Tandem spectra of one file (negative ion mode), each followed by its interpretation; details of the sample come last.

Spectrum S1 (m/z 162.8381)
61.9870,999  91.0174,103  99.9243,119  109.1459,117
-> Likely inorganic or metal-containing ion. Estimated probability 0.65. Retention time: 6.4 min. CE 60.

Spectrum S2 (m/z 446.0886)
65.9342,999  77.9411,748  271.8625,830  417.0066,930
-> Likely inorganic or metal-containing ion. Estimated probability 0.65. Retention time: 8.6 min. CE 60.

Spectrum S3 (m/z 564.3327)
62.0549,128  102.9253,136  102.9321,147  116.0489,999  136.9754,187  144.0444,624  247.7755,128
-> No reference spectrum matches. Tentative formulas, best first: C27H51NO9P- 0.15. Retention time: 8.2 min. CE 60.

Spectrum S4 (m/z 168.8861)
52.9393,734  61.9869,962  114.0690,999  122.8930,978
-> Likely inorganic or metal-containing ion. Estimated probability 0.65. Retention time: 8.5 min. CE 60.

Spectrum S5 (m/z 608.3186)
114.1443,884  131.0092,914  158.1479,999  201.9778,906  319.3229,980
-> Best ion formula, uncertain: C26H52NNaO11P-. Another ion of the same compound would help confirm this. Some main peaks are unassigned, so the spectrum may be mixed. Retention time: 7.4 min. CE 60.

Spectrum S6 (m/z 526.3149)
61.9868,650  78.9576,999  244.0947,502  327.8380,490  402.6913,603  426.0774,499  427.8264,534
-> Best ion formula, uncertain: C24H49NO9P-. This scan alone may not settle the call. Some main peaks are unassigned, so the spectrum may be mixed. Retention time: 6.6 min. CE 60.

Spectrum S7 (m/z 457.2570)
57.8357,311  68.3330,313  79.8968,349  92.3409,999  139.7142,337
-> The ion is C25H38NaO6-. Another ion of the same compound would help confirm this. Some main peaks are unassigned, so the spectrum may be mixed. Retention time: 6.9 min. CE 60.

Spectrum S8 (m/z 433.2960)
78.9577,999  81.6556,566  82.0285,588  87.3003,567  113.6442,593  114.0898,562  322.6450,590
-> Best ion formula, uncertain: C26H41O5-. Some main peaks are unassigned, so the spectrum may be mixed. Retention time: 6.6 min. CE 60.

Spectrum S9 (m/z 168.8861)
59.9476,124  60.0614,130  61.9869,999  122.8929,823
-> Likely inorganic or metal-containing ion. Estimated probability 0.65. Retention time: 7.4 min. CE 60.

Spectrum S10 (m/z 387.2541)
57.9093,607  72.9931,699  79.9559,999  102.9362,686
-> Best ion formula, uncertain: C24H35O4-. Some main peaks are unassigned, so the spectrum may be mixed. Retention time: 6.1 min. CE 60.

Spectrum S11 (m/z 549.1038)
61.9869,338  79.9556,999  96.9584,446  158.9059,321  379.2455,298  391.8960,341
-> Likely inorganic or metal-containing ion. Estimated probability 0.65. Retention time: 5.3 min. CE 60.

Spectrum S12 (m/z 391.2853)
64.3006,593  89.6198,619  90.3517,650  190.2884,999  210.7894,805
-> The ion is C24H39O4-. Another ion of the same compound would help confirm this. Some main peaks are unassigned, so the spectrum may be mixed. Retention time: 5.2 min. CE 60.

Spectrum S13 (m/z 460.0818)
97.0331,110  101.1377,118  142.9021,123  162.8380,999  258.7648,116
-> Likely inorganic or metal-containing ion. Estimated probability 0.65. Retention time: 8.0 min. CE 60.

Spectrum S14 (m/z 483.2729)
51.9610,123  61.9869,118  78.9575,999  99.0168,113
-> Best ion formula, uncertain: C22H44O9P-. Some main peaks are unassigned, so the spectrum may be mixed. Retention time: 5.1 min. CE 60.

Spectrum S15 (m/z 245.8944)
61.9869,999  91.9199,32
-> Likely inorganic or metal-containing ion. Estimated probability 0.65. Retention time: 5.2 min. CE 60.

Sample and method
Species: Rattus norvegicus
MS platform: Thermo Q Exactive Orbitrap
Preparation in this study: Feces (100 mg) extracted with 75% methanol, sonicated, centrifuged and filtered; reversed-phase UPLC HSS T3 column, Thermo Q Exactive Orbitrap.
Sample: time: 2 weeks; health: CCl4-induced liver fibrosis; material: feces; treatment: normal saline (CCl4 model control); concentration: 0.90%
Dataset: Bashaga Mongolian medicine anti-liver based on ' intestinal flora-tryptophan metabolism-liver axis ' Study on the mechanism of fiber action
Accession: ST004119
